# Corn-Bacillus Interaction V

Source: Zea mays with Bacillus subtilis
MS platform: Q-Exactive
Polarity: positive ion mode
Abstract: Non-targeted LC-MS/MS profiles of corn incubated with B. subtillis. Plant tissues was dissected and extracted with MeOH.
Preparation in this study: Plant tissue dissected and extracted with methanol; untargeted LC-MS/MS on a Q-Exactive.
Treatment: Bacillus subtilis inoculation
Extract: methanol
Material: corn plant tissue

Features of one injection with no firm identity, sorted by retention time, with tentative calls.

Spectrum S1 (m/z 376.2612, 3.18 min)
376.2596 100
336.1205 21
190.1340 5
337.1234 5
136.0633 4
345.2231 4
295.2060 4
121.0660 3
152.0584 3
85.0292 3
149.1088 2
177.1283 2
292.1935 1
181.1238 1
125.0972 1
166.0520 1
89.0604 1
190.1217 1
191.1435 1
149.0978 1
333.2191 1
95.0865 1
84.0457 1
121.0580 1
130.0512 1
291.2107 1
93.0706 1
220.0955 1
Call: Low-mass fragments fit 125.0972 C8H13O+, 89.0604 C4H9O2+, 85.0292 C4H5O2+. Formula: undetermined. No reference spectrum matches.

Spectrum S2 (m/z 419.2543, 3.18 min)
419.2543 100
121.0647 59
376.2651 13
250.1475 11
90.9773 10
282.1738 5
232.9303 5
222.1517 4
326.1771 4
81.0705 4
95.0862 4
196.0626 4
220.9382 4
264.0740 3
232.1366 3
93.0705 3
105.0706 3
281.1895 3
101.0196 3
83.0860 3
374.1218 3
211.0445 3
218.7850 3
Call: Low-mass fragments fit 105.0706 C8H9+, 95.0862 C7H11+, 93.0705 C7H9+, 81.0705 C6H9+. Formula: undetermined. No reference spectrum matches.

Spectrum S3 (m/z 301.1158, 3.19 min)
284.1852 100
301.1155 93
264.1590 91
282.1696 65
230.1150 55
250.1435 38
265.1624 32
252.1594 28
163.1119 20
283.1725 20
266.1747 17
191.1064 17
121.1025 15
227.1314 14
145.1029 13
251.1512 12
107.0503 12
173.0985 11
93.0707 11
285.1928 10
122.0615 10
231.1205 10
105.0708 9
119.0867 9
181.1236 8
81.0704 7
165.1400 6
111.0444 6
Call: Low-mass fragments fit 111.0444 C6H7O2+, 107.0503 C7H7O+, 105.0708 C8H9+, 93.0707 C7H9+, 81.0704 C6H9+. Formula: undetermined. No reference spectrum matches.

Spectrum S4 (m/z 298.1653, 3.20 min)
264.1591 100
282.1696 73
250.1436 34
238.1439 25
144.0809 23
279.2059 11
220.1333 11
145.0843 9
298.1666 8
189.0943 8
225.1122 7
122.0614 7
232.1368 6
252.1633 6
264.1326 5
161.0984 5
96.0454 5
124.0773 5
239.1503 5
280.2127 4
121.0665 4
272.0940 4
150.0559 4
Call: Composition C15H24NO5+; not identified further.

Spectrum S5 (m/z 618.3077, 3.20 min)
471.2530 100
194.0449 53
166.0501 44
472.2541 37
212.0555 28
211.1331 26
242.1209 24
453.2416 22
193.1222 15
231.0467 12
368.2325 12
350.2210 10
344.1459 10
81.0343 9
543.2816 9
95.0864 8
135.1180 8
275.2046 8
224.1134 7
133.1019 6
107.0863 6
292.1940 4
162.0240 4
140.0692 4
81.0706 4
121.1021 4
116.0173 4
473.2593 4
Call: Tentative composition C28H48N3O10S+. This scan alone may not settle the call.
Peaks:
- m/z 471.2530 C23H39N2O6S+ (C5H9NO4 lost)
- m/z 350.2210 C19H30N2O4+•
- m/z 344.1459 C14H22N3O7+
- m/z 292.1940 C14H30NO3S+
- m/z 275.2046 C15H31O2S+
- m/z 242.1209 C12H20NO2S+
- m/z 224.1134 C8H18NO6+
- m/z 212.0555 C9H10NO5+
- m/z 211.1331 C12H19O3+
- m/z 194.0449 C9H8NO4+
- m/z 193.1222 C12H17O2+
- m/z 166.0501 C8H8NO3+
- m/z 135.1180 C10H15+
- m/z 133.1019 C10H13+
- m/z 121.1021 C9H13+
- m/z 107.0863 C8H11+
- m/z 95.0864 C7H11+
- m/z 81.0706 C6H9+
- m/z 81.0343 C5H5O+

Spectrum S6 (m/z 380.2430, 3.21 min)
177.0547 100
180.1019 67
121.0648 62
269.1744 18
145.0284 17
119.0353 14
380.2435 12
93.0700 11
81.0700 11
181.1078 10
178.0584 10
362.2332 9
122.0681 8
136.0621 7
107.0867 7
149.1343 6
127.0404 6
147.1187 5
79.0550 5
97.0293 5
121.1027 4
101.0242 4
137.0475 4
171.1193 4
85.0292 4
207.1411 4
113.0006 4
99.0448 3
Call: Tentative composition C21H34NO5+.
Peaks:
- m/z 380.2435 C21H34NO5+ precursor
- m/z 362.2332 C21H32NO4+ (H2O lost)
- m/z 269.1744 C15H25O4+ (C6H9NO lost)
- m/z 180.1019 C10H14NO2+
- m/z 177.0547 C10H9O3+
- m/z 145.0284 C9H5O2+
- m/z 121.0648 C8H9O+
- m/z 101.0242 C4H5O3+
- m/z 97.0293 C5H5O2+
- m/z 93.0700 C7H9+
- m/z 85.0292 C4H5O2+
- m/z 81.0700 C6H9+
- m/z 79.0550 C6H7+

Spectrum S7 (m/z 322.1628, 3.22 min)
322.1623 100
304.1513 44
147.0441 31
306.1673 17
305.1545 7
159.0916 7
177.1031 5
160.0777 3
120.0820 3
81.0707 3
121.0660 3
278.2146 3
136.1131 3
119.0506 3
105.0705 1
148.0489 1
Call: Tentative composition C15H25NNaO5+.
Peaks:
- m/z 322.1623 C15H25NNaO5+ precursor
- m/z 304.1513 C15H23NNaO4+ (H2O lost)
- m/z 147.0441 C9H7O2+ (C6H18NNaO3 lost)
- m/z 136.1131 C9H14N+ (C6H11NaO5 lost)
- m/z 81.0707 C6H9+

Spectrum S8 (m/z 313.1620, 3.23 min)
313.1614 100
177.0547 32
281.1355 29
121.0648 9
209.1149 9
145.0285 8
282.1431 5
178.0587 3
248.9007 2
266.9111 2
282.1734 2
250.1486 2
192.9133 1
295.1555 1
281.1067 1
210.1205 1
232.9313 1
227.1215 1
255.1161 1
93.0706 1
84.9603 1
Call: Tentative composition C14H26NaO6+.
Peaks:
- m/z 313.1614 C14H26NaO6+ precursor
- m/z 281.1355 C13H22NaO5+ (CH4O lost)
- m/z 209.1149 C10H18NaO3+ (C4H8O3 lost)
- m/z 121.0648 C8H9O+ (C6H17NaO5 lost)

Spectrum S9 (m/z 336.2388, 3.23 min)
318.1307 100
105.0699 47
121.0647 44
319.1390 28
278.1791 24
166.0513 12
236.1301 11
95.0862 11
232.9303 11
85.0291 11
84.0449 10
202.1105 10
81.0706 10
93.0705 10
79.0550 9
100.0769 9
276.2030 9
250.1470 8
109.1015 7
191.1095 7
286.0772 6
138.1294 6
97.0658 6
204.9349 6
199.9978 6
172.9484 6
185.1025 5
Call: Low-mass fragments fit 109.1015 C8H13+, 105.0699 C8H9+, 100.0769 C5H10NO+, 97.0658 C6H9O+, 95.0862 C7H11+, 93.0705 C7H9+, 85.0291 C4H5O2+, 84.0449 C4H6NO+, 81.0706 C6H9+, 79.0550 C6H7+. Formula: undetermined. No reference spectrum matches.

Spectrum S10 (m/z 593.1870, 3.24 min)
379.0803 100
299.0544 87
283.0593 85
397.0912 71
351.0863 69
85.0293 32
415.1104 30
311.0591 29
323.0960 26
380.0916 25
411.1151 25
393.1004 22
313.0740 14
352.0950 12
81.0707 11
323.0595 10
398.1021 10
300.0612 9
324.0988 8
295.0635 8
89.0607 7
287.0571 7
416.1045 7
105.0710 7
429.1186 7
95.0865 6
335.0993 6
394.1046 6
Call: Ion C28H33O14+, likely [M+H]+ of C28H32O14; structure open.
Peaks:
- m/z 429.1186 C22H21O9+ (C6H12O5 lost)
- m/z 415.1104 C14H23O14+ (C14H10 lost)
- m/z 411.1151 C15H23O13+ (C13H10O lost)
- m/z 397.0912 C21H17O8+ (C7H16O6 lost)
- m/z 393.1004 C15H21O12+
- m/z 380.0916 C21H16O7+•
- m/z 352.0950 C20H16O6+•
- m/z 351.0863 C20H15O6+
- m/z 335.0993 C13H19O10+
- m/z 323.0960 C12H19O10+
- m/z 323.0595 C11H15O11+
- m/z 311.0591 C10H15O11+
- m/z 299.0544 C16H11O6+
- m/z 287.0571 C15H11O6+
- m/z 283.0593 C16H11O5+
- m/z 95.0865 C7H11+
- m/z 89.0607 C4H9O2+
- m/z 85.0293 C4H5O2+
- m/z 81.0707 C6H9+

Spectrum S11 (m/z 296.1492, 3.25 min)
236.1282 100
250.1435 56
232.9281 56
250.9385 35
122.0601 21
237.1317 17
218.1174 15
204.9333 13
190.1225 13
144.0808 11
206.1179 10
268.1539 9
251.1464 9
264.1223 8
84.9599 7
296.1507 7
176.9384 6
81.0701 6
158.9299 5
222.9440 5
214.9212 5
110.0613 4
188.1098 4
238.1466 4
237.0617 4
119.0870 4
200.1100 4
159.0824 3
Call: Ion C15H22NO5+, likely [M+H]+ of C15H21NO5; structure open.
Peaks:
- m/z 296.1507 C15H22NO5+ precursor
- m/z 268.1539 C14H22NO4+ (CO lost)
- m/z 264.1223 C14H18NO4+ (CH4O lost)
- m/z 250.1435 C14H20NO3+ (CH2O2 lost)
- m/z 236.1282 C13H18NO3+ (C2H4O2 lost)
- m/z 218.1174 C13H16NO2+ (C2H6O3 lost)
- m/z 206.1179 C12H16NO2+ (C3H6O3 lost)
- m/z 190.1225 C12H16NO+ (C3H6O4 lost)
- m/z 144.0808 C10H10N+ (C5H12O5 lost)
- m/z 122.0601 C7H8NO+ (C8H14O4 lost)
- m/z 81.0701 C6H9+

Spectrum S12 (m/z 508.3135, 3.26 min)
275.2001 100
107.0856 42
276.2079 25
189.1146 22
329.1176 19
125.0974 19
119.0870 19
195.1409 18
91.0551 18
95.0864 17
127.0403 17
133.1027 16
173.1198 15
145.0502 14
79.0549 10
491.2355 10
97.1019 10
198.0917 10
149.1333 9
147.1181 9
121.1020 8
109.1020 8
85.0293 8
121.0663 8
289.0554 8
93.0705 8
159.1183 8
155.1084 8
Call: Low-mass fragments fit 149.1333 C11H17+, 121.1020 C9H13+, 109.1020 C8H13+, 107.0856 C8H11+, 97.1019 C7H13+, 95.0864 C7H11+, 93.0705 C7H9+, 91.0551 C7H7+, 85.0293 C4H5O2+, 79.0549 C6H7+. Formula: undetermined. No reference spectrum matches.

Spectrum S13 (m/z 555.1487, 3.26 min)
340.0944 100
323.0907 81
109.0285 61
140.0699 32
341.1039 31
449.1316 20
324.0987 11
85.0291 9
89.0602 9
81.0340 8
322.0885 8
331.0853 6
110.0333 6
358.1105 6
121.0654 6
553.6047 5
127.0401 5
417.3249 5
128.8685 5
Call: Low-mass fragments fit 121.0654 C8H9O+, 89.0602 C4H9O2+, 85.0291 C4H5O2+, 81.0340 C5H5O+. Formula: undetermined. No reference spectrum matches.

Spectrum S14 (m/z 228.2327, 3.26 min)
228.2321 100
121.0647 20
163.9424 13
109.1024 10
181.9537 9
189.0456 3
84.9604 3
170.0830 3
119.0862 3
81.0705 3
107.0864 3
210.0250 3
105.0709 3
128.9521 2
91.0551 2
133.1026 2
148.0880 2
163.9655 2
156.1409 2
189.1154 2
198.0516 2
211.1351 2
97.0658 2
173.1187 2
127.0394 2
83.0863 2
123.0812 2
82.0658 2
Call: Composition C14H30NO+; not identified further. This scan alone may not settle the call.

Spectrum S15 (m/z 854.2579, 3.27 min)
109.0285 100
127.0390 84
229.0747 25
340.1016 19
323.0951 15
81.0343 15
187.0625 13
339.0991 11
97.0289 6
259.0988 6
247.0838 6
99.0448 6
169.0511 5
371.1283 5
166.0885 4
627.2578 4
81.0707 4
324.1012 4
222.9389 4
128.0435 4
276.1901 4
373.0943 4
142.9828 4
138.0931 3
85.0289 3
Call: Low-mass fragments fit 99.0448 C5H7O2+, 97.0289 C5H5O2+, 81.0343 C5H5O+. Formula: undetermined. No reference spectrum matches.

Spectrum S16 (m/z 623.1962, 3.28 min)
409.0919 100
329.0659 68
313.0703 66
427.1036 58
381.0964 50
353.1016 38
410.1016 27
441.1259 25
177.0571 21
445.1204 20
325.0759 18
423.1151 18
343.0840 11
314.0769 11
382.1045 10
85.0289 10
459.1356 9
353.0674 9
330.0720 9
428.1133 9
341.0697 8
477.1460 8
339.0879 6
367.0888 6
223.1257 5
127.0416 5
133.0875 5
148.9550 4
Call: Ion C29H35O15+, likely [M+H]+ of C29H34O15; structure open. Likely class: Flavonoids.
Peaks:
- m/z 459.1356 C16H27O15+ (C13H8 lost)
- m/z 445.1204 C15H25O15+ (C14H10 lost)
- m/z 441.1259 C16H25O14+ (C13H10O lost)
- m/z 427.1036 C22H19O9+ (C7H16O6 lost)
- m/z 423.1151 C16H23O13+
- m/z 410.1016 C22H18O8+•
- m/z 382.1045 C21H18O7+•
- m/z 381.0964 C21H17O7+
- m/z 367.0888 C13H19O12+
- m/z 353.1016 C20H17O6+
- m/z 353.0674 C19H13O7+
- m/z 341.0697 C11H17O12+
- m/z 339.0879 C19H15O6+
- m/z 329.0659 C17H13O7+
- m/z 325.0759 C11H17O11+
- m/z 314.0769 C17H14O6+•
- m/z 313.0703 C17H13O6+
- m/z 85.0289 C4H5O2+

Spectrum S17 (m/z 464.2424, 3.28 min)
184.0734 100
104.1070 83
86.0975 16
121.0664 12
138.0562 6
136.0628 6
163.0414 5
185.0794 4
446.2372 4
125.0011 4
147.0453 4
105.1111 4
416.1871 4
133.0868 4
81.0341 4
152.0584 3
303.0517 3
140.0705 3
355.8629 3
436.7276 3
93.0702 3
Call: Low-mass fragments fit 104.1070 C5H14NO+, 86.0975 C5H12N+. Formula: undetermined. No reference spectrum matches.

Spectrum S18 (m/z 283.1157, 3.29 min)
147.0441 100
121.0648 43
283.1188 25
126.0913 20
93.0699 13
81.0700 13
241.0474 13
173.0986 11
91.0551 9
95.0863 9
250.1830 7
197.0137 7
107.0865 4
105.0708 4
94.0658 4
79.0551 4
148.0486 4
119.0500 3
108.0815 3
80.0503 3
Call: Tentative composition C12H20NaO6+. This ion alone may not settle the call.
Peaks:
- m/z 147.0441 C9H7O2+ (C3H13NaO4 lost)
- m/z 121.0648 C8H9O+ (C4H11NaO5 lost)
- m/z 107.0865 C8H11+ (C4H9NaO6 lost)
- m/z 105.0708 C8H9+ (C4H11NaO6 lost)
- m/z 95.0863 C7H11+ (C5H9NaO6 lost)
- m/z 93.0699 C7H9+ (C5H11NaO6 lost)
- m/z 91.0551 C7H7+ (C5H13NaO6 lost)
- m/z 81.0700 C6H9+

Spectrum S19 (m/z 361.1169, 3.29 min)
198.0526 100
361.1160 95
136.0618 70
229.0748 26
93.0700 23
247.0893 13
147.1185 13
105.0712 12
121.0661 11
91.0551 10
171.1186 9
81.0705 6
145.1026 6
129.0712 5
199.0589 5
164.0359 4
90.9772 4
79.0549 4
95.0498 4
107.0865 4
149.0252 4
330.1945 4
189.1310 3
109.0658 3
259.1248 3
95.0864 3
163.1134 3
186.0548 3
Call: Mass differences fit C5H8O4 to 229.0748. Low-mass fragments fit 93.0700 C7H9+, 91.0551 C7H7+, 81.0705 C6H9+. Formula: undetermined. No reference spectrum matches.
